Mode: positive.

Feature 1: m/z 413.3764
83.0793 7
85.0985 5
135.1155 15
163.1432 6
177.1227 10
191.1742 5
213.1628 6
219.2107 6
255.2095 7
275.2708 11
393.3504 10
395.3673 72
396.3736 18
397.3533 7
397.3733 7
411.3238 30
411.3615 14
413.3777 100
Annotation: Losses from the precursor: H2O to 395.3673. Tentative composition C29H49O+. RT = 5.7 min

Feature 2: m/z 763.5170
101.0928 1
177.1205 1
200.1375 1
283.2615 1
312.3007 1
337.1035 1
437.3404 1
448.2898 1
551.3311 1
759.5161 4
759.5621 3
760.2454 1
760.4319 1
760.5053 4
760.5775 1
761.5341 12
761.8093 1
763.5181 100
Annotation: Tentative composition C42H77NaO8P+. Another ion of the same compound would help confirm this. RT = 5.4 min

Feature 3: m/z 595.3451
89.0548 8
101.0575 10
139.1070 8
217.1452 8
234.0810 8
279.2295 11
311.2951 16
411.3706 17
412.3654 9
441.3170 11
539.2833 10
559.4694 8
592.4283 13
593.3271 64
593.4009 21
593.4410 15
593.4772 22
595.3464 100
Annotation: Losses from the precursor: C4H8 to 539.2833. Tentative composition C30H52NaO10+. Another ion of the same compound would help confirm this. RT = 5.6 min

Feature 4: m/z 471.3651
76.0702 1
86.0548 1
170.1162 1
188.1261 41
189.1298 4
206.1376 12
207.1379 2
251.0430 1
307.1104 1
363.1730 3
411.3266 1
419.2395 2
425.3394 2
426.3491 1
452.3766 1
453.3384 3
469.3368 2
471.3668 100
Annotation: Tentative composition C25H52NaO6+. Another ion of the same compound would help confirm this. RT = 5.5 min

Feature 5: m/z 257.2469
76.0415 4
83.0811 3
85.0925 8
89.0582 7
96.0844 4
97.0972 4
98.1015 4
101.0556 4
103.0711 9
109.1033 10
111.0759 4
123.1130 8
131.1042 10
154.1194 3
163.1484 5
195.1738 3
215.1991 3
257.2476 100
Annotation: Losses from the precursor: C3H6 to 215.1991. Composition C16H33O2+; not identified further. RT = 5.4 min

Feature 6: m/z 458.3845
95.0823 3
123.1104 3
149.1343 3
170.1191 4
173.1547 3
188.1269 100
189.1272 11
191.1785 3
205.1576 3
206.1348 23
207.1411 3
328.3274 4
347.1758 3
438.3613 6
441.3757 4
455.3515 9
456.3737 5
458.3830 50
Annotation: Tentative composition C26H52NO5+. A better scan would help confirm this. RT = 5.6 min

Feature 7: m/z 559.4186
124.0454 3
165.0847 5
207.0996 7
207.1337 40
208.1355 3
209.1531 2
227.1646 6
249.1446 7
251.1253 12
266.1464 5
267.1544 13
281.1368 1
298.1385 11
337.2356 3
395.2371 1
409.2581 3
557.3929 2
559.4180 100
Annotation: Likely formula C29H60O8 ([M+Na]+, ion C29H60NaO8+). Another ion of the same compound would help confirm this. RT = 5.5 min

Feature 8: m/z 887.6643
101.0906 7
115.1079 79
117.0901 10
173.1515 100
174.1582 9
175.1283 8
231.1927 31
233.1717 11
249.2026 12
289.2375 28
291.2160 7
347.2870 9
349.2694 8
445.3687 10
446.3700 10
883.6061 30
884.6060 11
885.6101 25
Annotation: Tentative composition C46H95O15+. RT = 5.6 min.
Chance of each structure for C46H94O15 [M+H]+: 0.37 CCCCOCC(C)OCC(C)OCC(C)OCC(C)OCC(C)OCC(C)OCC(C)OCC(C)OCC(C)OCC(C)OCC(C)OCC(C)OCC(C)OCC(C)O | 0.14 CCCCOC(C)COC(C)COC(C)COC(C)COC(C)COC(C)COC(C)COC(C)COC(C)COC(C)COC(C)COC(C)COC(C)COC(C)CO | 0.49 something else

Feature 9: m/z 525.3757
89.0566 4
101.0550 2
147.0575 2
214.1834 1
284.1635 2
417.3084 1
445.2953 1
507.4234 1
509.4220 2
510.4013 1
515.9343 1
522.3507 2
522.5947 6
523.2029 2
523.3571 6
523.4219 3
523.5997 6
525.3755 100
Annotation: Tentative composition C28H54NaO7+. A better scan would help confirm this. RT = 5.4 min

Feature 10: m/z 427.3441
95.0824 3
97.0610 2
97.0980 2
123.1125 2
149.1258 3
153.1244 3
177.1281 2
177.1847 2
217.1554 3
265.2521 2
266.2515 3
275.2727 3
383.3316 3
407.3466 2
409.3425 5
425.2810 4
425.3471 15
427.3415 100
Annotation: Tentative composition C23H48NaO5+. Another ion of the same compound would help confirm this. RT = 5.5 min

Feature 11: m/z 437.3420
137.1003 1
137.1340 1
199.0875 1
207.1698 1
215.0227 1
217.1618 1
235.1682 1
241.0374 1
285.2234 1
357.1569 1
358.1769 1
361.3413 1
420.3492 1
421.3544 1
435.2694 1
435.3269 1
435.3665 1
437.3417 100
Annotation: Tentative composition C30H45O2+. A better scan would help confirm this. RT = 5.8 min

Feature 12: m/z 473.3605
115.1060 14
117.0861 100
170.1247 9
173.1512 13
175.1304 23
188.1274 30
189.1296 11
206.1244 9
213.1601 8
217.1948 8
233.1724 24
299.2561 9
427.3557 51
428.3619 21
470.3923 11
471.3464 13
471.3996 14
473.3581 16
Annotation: Losses from the precursor: CH2O2 to 427.3557. Tentative composition C30H49O4+. RT = 5.7 min

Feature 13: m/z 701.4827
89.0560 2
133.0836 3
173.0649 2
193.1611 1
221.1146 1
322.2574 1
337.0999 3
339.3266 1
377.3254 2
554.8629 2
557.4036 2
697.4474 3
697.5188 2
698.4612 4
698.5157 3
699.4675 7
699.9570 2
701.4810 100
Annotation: Tentative composition C36H70NaO11+. A better scan would help confirm this. RT = 5.5 min

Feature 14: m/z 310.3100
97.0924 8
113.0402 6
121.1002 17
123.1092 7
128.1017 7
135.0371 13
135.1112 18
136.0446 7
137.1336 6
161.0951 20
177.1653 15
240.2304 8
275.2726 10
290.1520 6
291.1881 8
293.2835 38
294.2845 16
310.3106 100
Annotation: Losses from the precursor: NH3 to 293.2835, H2O + NH3 to 275.2726. Tentative composition C20H40NO+. RT = 5.6 min

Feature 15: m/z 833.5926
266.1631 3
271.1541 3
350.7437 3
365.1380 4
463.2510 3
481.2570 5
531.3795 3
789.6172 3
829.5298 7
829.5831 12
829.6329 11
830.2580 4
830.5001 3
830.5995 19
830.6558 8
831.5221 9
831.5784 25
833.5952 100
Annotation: Tentative composition C48H83NO8P+. The selected precursor is its M+1 isotope peak. RT = 5.6 min

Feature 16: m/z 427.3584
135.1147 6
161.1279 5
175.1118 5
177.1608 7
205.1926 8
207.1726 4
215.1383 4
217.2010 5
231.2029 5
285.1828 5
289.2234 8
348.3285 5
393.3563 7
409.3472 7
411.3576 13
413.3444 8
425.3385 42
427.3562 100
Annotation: Losses from the precursor: H2O to 409.3472. Tentative composition C29H47O2+. RT = 5.7 min

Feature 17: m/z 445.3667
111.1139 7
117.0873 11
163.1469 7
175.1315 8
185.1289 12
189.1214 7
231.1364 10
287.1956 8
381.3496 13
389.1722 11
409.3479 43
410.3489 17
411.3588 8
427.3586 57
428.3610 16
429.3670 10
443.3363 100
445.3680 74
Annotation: Losses from the precursor: CH2O2 + H2O to 381.3496. Tentative composition C29H49O3+. RT = 5.6 min

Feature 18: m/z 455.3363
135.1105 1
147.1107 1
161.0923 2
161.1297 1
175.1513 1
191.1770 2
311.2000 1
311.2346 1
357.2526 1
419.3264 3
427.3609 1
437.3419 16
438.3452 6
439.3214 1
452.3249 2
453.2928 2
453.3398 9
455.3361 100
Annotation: By mass alone: 147.1107 C6H15N2O2+, 135.1105 C5H15N2O2+. RT = 5.5 min

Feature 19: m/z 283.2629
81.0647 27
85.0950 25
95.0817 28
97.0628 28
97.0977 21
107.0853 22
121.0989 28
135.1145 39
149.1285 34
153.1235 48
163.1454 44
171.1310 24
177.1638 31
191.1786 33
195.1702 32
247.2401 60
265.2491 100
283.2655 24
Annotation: Losses from the precursor: 2 H2O to 247.2401. Composition C18H35O2+; not identified further. Some main peaks are unassigned, so the spectrum may be mixed. RT = 5.5 min

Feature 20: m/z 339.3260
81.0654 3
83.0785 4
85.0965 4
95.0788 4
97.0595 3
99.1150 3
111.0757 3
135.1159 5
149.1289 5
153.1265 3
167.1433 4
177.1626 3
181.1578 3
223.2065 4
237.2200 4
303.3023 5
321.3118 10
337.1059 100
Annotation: Losses from the precursor: H2O to 321.3118. Tentative composition C22H43O2+. Some main peaks are unassigned, so the spectrum may be mixed. RT = 5.4 min

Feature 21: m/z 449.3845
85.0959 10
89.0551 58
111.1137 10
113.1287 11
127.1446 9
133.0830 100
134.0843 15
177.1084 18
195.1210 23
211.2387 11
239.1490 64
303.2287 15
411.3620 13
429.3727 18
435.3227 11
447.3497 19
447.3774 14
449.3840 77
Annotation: Likely formula C25H52O6 ([M+H]+, ion C25H53O6+). Some main peaks are unassigned, so the spectrum may be mixed. RT = 5.5 min

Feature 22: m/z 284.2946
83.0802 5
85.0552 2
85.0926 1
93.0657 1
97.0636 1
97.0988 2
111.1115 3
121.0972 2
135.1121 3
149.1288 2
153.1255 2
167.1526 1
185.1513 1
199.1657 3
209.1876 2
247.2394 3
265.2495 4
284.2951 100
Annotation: Tentative composition C18H38NO+. RT = 5.5 min

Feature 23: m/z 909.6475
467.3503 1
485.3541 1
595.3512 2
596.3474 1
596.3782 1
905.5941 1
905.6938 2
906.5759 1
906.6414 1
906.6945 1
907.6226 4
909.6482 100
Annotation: Tentative composition C46H94NaO15+. Another ion of the same compound would help confirm this. RT = 5.6 min

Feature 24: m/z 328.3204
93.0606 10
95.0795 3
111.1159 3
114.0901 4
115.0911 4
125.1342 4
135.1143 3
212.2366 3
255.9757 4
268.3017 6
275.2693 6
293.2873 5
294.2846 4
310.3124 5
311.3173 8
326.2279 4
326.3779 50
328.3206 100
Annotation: Tentative composition C20H42NO2+. RT = 5.6 min

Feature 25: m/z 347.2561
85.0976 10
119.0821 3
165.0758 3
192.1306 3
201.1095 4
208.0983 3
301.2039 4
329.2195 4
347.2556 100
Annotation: Tentative composition C20H36NaO3+. Another ion of the same compound would help confirm this. RT = 5.4 min

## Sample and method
Organism: Homo sapiens
Acquired on: maXis
Clinical group: healthy
Material: skin
Project: DrugMetabolism
Repository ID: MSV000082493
